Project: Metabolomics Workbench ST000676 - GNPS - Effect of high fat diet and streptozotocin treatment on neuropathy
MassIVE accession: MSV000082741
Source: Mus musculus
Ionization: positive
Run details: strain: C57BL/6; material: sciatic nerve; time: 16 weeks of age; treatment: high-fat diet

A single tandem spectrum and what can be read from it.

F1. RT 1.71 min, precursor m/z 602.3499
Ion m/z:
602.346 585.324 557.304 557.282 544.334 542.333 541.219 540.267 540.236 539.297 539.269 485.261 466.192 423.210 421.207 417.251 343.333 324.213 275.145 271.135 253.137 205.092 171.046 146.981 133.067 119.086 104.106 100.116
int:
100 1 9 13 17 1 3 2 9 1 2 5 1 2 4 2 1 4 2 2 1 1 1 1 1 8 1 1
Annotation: By mass alone: 119.086 C9H11+, 104.106 C5H14NO+.
